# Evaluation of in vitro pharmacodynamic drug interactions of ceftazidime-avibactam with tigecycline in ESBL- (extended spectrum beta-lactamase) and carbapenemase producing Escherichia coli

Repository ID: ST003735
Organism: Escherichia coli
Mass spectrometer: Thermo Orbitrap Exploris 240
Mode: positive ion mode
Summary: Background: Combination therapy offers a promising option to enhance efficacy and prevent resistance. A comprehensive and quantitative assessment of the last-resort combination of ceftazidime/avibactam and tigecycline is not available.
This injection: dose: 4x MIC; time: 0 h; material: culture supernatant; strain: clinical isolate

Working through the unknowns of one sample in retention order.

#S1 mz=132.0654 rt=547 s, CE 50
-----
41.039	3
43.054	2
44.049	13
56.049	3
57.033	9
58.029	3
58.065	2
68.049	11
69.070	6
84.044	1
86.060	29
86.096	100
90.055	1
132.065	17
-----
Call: Composition C5H10NO3+; not identified further. Much of the strong signal is not assigned to this ion. The spectrum may be mixed.

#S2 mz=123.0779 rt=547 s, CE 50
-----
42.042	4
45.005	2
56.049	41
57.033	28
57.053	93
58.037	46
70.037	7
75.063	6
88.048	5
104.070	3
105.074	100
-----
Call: Fragments with one fitting formula: 57.033 C3H5O+, 56.049 C3H6N+. Formula: undetermined. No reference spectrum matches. The spectrum may be mixed.

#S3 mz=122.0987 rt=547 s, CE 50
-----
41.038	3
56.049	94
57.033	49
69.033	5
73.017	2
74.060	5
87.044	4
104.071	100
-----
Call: Formula: undetermined. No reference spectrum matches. The spectrum may be mixed.

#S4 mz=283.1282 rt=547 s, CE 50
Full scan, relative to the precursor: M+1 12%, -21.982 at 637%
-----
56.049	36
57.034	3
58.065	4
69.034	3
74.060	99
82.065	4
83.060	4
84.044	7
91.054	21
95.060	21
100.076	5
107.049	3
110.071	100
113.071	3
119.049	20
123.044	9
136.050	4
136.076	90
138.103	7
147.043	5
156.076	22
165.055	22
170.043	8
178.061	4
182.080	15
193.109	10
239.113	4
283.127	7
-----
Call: Composition C13H19N2O5+; not identified further. Estimated probability 1.00.
Annotated peaks: m/z 56.049 C3H6N+ | m/z 58.065 C3H8N+ | m/z 74.060 C3H8NO+ | m/z 83.060 C4H7N2+ | m/z 84.044 C4H6NO+ | m/z 91.054 C7H7+ | m/z 95.060 C5H7N2+ | m/z 100.076 C5H10NO+ | m/z 119.049 C8H7O+ | m/z 123.044 C7H7O2+ | m/z 136.076 C8H10NO+ | m/z 147.043 C9H7O2+ | m/z 165.055 C9H9O3+ | m/z 182.080 C9H12NO3+ | m/z 283.127 C13H19N2O5+ (precursor)

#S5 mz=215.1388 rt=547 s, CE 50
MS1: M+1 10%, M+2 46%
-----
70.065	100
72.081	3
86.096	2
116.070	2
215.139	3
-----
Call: Likely H-Pro-Val-OH, CC(C)C(NC(=O)C1CCCN1)C(=O)O or a close isomer (C10H18N2O3, [M+H]+). Estimated probability 0.78.
Candidates for C10H18N2O3 [M+H]+, with the chance of each: H-Pro-Val-OH, CC(C)C(NC(=O)C1CCCN1)C(=O)O: 0.78 | not listed: 0.22
Annotated peaks: m/z 70.065 C4H8N+ | m/z 215.139 C10H19N2O3+ (precursor)

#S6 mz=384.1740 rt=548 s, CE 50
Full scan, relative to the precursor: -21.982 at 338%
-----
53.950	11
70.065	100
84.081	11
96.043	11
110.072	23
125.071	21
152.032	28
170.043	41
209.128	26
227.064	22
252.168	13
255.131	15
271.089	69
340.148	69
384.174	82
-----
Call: [M+Na]+ of C15H27N3O7; a weak lead is Thr-Ile-Glu, CCC(C)C(NC(=O)C(N)C(C)O)C(=O)NC(CCC(=O)O)C(=O)O or something close to it. Estimated probability 0.51.
Annotated peaks: m/z 70.065 C4H8N+ | m/z 84.081 C5H10N+ | m/z 96.043 C3H7NNaO+ | m/z 110.072 C5H8N3+ | m/z 125.071 C6H9N2O+ | m/z 152.032 C5H7NNaO3+ | m/z 170.043 C5H9NNaO4+ | m/z 209.128 C11H17N2O2+ | m/z 227.064 C7H12N2NaO5+ | m/z 252.168 C11H23N3NaO2+ | m/z 255.131 C10H20N2NaO4+ | m/z 340.148 C13H23N3NaO6+ | m/z 384.174 C15H27N3NaO7+ (precursor)

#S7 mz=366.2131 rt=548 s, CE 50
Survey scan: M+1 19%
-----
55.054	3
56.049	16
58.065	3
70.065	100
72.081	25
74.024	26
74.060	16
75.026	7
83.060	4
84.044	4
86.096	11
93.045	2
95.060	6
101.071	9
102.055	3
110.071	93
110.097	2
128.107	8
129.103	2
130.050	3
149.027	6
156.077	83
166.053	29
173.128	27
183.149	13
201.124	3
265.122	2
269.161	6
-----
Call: [M+H]+ of C17H27N5O4; a weak lead is CCC(C)C(NC(=O)C1CCCN1)C(=O)NC(Cc1cnc[nH]1)C(=O)O or something close to it. Estimated probability 0.51.
Candidates for C17H27N5O4 [M+H]+, with the chance of each: CCC(C)C(NC(=O)C1CCCN1)C(=O)NC(Cc1cnc[nH]1)C(=O)O: 0.18 | CC(C)CC(NC(=O)C1CCCN1)C(=O)NC(Cc1cnc[nH]1)C(=O)O: 0.08 | not listed: 0.74
Annotated peaks: m/z 56.049 C3H6N+ | m/z 70.065 C4H8N+ | m/z 72.081 C4H10N+ | m/z 74.024 C2H4NO2+ | m/z 74.060 C3H8NO+ | m/z 83.060 C4H7N2+ | m/z 84.044 C4H6NO+ | m/z 86.096 C5H12N+ | m/z 95.060 C5H7N2+ | m/z 101.071 C4H9N2O+ | m/z 110.071 C5H8N3+ | m/z 128.107 C7H14NO+ | m/z 156.077 C6H10N3O2+ | m/z 166.053 C11H6N2+• | m/z 173.128 C8H17N2O2+ | m/z 183.149 C10H19N2O+ | m/z 269.161 C12H21N4O3+

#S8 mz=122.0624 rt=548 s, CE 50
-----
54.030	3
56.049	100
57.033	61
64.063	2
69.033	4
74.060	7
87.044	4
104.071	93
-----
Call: Tentative composition C4H10NO3+. The selected precursor is its M+2 isotope peak. Estimated probability 0.66. The spectrum may be mixed.

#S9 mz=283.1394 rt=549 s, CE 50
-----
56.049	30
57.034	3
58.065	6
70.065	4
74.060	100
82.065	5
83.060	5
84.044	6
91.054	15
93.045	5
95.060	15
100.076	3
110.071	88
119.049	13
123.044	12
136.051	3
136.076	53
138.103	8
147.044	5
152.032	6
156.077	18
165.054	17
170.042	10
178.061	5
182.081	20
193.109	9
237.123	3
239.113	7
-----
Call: Tentative composition C12H19N4O4+. This ion alone may not settle the call. Estimated probability 0.87. The spectrum may be mixed.
Annotated peaks: m/z 56.049 C3H6N+ | m/z 58.065 C3H8N+ | m/z 74.060 C3H8NO+ | m/z 82.065 C5H8N+ | m/z 83.060 C4H7N2+ | m/z 84.044 C4H6NO+ | m/z 91.054 C7H7+ | m/z 93.045 C5H5N2+ | m/z 95.060 C5H7N2+ | m/z 110.071 C5H8N3+ | m/z 119.049 C8H7O+ | m/z 123.044 C7H7O2+ | m/z 136.076 C8H10NO+ | m/z 138.103 C7H12N3+ | m/z 147.044 C9H7O2+ | m/z 156.077 C6H10N3O2+ | m/z 165.054 C9H9O3+ | m/z 178.061 C8H8N3O2+ | m/z 182.081 C9H12NO3+ | m/z 193.109 C9H13N4O+ | m/z 239.113 C10H15N4O3+

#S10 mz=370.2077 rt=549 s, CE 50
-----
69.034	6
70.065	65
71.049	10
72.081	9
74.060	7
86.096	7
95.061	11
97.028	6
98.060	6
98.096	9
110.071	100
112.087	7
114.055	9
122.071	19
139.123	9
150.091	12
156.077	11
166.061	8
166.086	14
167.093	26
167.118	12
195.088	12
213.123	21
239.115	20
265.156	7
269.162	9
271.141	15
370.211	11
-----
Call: [M+H]+ of C16H27N5O5; a weak lead is CCC(C)C(N)C(=O)NC(Cc1cnc[nH]1)C(=O)NC(C(=O)O)C(C)O or something close to it. Estimated probability 0.52.
Annotated peaks: m/z 69.034 C4H5O+ | m/z 70.065 C4H8N+ | m/z 71.049 C4H7O+ | m/z 72.081 C4H10N+ | m/z 74.060 C3H8NO+ | m/z 86.096 C5H12N+ | m/z 95.061 C5H7N2+ | m/z 97.028 C5H5O2+ | m/z 98.060 C5H8NO+ | m/z 98.096 C6H12N+ | m/z 110.071 C5H8N3+ | m/z 112.087 C5H10N3+ | m/z 114.055 C5H8NO2+ | m/z 122.071 C6H8N3+ | m/z 139.123 C8H15N2+ | m/z 150.091 C9H12NO+ | m/z 156.077 C6H10N3O2+ | m/z 166.061 C7H8N3O2+ | m/z 166.086 C9H12NO2+ | m/z 167.093 C7H11N4O+ | m/z 167.118 C9H15N2O+ | m/z 195.088 C8H11N4O2+ | m/z 213.123 C10H17N2O3+ | m/z 239.115 C10H15N4O3+ | m/z 271.141 C13H21NO5+• | m/z 370.211 C16H28N5O5+ (precursor)

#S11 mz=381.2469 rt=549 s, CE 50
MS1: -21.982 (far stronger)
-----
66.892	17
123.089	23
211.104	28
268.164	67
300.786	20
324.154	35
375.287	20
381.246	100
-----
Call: Ion C17H34N4NaO4+, likely [M+Na]+ of C17H34N4O4; structure open. This scan alone may not settle the call. Estimated probability 0.92.
Annotated peaks: m/z 123.089 C5H12N2Na+ | m/z 211.104 C8H16N2NaO3+ | m/z 268.164 C11H23N3NaO3+ | m/z 381.246 C17H34N4NaO4+ (precursor)

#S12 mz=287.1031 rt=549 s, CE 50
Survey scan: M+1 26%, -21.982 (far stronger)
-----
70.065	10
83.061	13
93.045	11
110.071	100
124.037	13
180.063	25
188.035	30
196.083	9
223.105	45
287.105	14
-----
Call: Ion C10H20N2NaO4S+, likely [M+Na]+ of C10H20N2O4S; structure open. This scan alone may not settle the call. Estimated probability 0.79.
Candidates for C10H20N2O4S [M+Na]+, with the chance of each: CC(C)C(N)C(=O)NC(CC[S+](C)[O-])C(=O)O: 0.22 | CC(C)C(NC(=O)C(N)CCS(C)=O)C(=O)O (in silico): 0.05 | not listed: 0.73
Annotated peaks: m/z 70.065 C4H8N+ | m/z 83.061 C4H7N2+ | m/z 93.045 C5H5N2+ | m/z 124.037 C4H7NNaO2+ | m/z 180.063 C7H11NNaO3+ | m/z 188.035 C5H11NNaO3S+ | m/z 223.105 C9H16N2NaO3+ | m/z 287.105 C10H20N2NaO4S+ (precursor)

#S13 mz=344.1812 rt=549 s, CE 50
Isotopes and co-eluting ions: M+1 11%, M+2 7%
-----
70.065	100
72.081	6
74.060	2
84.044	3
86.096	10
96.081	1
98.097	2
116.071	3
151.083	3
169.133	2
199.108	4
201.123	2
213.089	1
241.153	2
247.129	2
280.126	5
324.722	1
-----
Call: Likely Pro-Val-Glu, CC(C)C(NC(=O)C1CCCN1)C(=O)NC(CCC(=O)O)C(=O)O or a close isomer (C15H25N3O6, [M+H]+). Estimated probability 0.71.
Candidates for C15H25N3O6 [M+H]+, with the chance of each: Pro-Val-Glu, CC(C)C(NC(=O)C1CCCN1)C(=O)NC(CCC(=O)O)C(=O)O: 0.71 | not listed: 0.29
Annotated peaks: m/z 70.065 C4H8N+ | m/z 72.081 C4H10N+ | m/z 86.096 C5H12N+ | m/z 199.108 C9H15N2O3+

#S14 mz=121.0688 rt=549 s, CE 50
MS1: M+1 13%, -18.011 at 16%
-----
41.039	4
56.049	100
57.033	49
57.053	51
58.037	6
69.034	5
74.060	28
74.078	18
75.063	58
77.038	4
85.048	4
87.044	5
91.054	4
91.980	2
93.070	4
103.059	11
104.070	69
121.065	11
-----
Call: Composition C4H10NO3+; not identified further. The selected precursor is its M+1 isotope peak.

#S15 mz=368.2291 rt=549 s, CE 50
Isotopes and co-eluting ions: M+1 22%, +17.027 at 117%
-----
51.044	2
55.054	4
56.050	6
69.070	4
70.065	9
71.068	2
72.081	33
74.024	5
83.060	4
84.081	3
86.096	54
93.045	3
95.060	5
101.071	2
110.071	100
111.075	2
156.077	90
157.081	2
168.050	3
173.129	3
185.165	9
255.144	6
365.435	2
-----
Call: Ion C17H30N5O4+, likely [M+H]+ of C17H29N5O4; structure open. Estimated probability 1.00.
Candidates for C17H29N5O4 [M+H]+, with the chance of each: CCC(C)C(N)C(=O)NC(C(=O)NC(Cc1cnc[nH]1)C(=O)O)C(C)C: 0.30 | CC(C)CC(N)C(=O)NC(C(=O)NC(Cc1cnc[nH]1)C(=O)O)C(C)C: 0.03 | not listed: 0.67
Annotated peaks: m/z 56.050 C3H6N+ | m/z 69.070 C5H9+ | m/z 70.065 C4H8N+ | m/z 72.081 C4H10N+ | m/z 74.024 C2H4NO2+ | m/z 83.060 C4H7N2+ | m/z 86.096 C5H12N+ | m/z 95.060 C5H7N2+ | m/z 110.071 C5H8N3+ | m/z 156.077 C6H10N3O2+ | m/z 185.165 C10H21N2O+

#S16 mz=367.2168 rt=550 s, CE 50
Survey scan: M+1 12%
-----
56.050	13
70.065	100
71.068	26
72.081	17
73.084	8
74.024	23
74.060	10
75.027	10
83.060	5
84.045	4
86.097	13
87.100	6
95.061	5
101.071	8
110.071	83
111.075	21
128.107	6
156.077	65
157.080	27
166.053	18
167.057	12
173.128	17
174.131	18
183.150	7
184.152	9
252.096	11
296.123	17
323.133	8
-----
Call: [M+H]+ of C17H27N5O4; a weak lead is CCC(C)C(NC(=O)C1CCCN1)C(=O)NC(Cc1cnc[nH]1)C(=O)O or something close to it. The selected precursor is its M+1 isotope peak. Estimated probability 0.50.

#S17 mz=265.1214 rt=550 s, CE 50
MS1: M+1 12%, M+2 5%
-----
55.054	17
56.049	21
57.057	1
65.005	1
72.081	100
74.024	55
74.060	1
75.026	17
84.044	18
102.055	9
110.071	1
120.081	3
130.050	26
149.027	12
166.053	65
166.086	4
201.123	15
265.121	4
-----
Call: [M+H]+ of C10H20N2O4S; a weak lead is CC(C)C(N)C(=O)NC(CC[S+](C)[O-])C(=O)O or something close to it. Estimated probability 0.65.
Candidates for C10H20N2O4S [M+H]+, with the chance of each: CC(C)C(N)C(=O)NC(CC[S+](C)[O-])C(=O)O: 0.65 | not listed: 0.35
Annotated peaks: m/z 55.054 C4H7+ | m/z 56.049 C3H6N+ | m/z 72.081 C4H10N+ | m/z 74.024 C2H4NO2+ | m/z 84.044 C4H6NO+ | m/z 102.055 C4H8NO2+ | m/z 130.050 C5H8NO3+ | m/z 149.027 C5H9O3S+ | m/z 166.053 C5H12NO3S+ | m/z 166.086 C9H12NO2+ | m/z 201.123 C9H17N2O3+ | m/z 265.121 C10H21N2O4S+ (precursor)

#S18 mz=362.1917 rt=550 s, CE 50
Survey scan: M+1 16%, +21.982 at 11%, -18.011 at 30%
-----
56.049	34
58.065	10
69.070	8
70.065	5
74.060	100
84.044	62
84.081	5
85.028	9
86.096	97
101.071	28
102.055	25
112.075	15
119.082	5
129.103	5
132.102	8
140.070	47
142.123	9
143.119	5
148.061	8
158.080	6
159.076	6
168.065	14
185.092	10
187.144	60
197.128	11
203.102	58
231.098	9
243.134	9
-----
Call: [M+H]+ of C15H27N3O7; a weak lead is Thr-Glu-Ile, CCC(C)C(NC(=O)C(CCC(=O)O)NC(=O)C(N)C(C)O)C(=O)O or something close to it. Estimated probability 0.51.
Candidates for C15H27N3O7 [M+H]+, with the chance of each: Thr-Glu-Ile, CCC(C)C(NC(=O)C(CCC(=O)O)NC(=O)C(N)C(C)O)C(=O)O: 0.17 | Thr-Ile-Glu, CCC(C)C(NC(=O)C(N)C(C)O)C(=O)NC(CCC(=O)O)C(=O)O: 0.03 | not listed: 0.80
Annotated peaks: m/z 56.049 C3H6N+ | m/z 58.065 C3H8N+ | m/z 69.070 C5H9+ | m/z 70.065 C4H8N+ | m/z 74.060 C3H8NO+ | m/z 84.044 C4H6NO+ | m/z 84.081 C5H10N+ | m/z 85.028 C4H5O2+ | m/z 86.096 C5H12N+ | m/z 101.071 C4H9N2O+ | m/z 102.055 C4H8NO2+ | m/z 112.075 C6H10NO+ | m/z 119.082 C4H11N2O2+ | m/z 129.103 C6H13N2O+ | m/z 132.102 C6H14NO2+ | m/z 140.070 C7H10NO2+ | m/z 142.123 C8H16NO+ | m/z 148.061 C5H10NO4+ | m/z 158.080 C7H12NO3+ | m/z 159.076 C6H11N2O3+ | m/z 168.065 C8H10NO3+ | m/z 185.092 C8H13N2O3+ | m/z 187.144 C9H19N2O2+ | m/z 197.128 C10H17N2O2+ | m/z 203.102 C8H15N2O4+ | m/z 231.098 C9H15N2O5+ | m/z 243.134 C11H19N2O4+

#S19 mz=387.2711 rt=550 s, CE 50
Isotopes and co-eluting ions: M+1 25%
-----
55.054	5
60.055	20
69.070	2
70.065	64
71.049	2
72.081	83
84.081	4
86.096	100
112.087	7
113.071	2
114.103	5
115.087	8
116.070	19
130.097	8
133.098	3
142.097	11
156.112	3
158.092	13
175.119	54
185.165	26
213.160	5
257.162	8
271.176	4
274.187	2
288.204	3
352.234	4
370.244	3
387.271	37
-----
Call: [M+H]+ of C17H34N6O4; a weak lead is VIR, CCC(C)C(NC(=O)C(N)C(C)C)C(=O)NC(CCCN=C(N)N)C(=O)O or something close to it. Estimated probability 0.52.
Candidates for C17H34N6O4 [M+H]+, with the chance of each: VIR, CCC(C)C(NC(=O)C(N)C(C)C)C(=O)NC(CCCN=C(N)N)C(=O)O: 0.18 | valylleucylarginine, CC(C)CC(NC(=O)C(N)C(C)C)C(=O)NC(CCCN=C(N)N)C(=O)O: 0.10 | not listed: 0.72
Annotated peaks: m/z 55.054 C4H7+ | m/z 70.065 C4H8N+ | m/z 72.081 C4H10N+ | m/z 84.081 C5H10N+ | m/z 86.096 C5H12N+ | m/z 112.087 C5H10N3+ | m/z 114.103 C5H12N3+ | m/z 115.087 C5H11N2O+ | m/z 116.070 C5H10NO2+ | m/z 130.097 C5H12N3O+ | m/z 142.097 C6H12N3O+ | m/z 158.092 C6H12N3O2+ | m/z 175.119 C6H15N4O2+ | m/z 185.165 C10H21N2O+ | m/z 213.160 C11H21N2O2+ | m/z 387.271 C17H35N6O4+ (precursor)
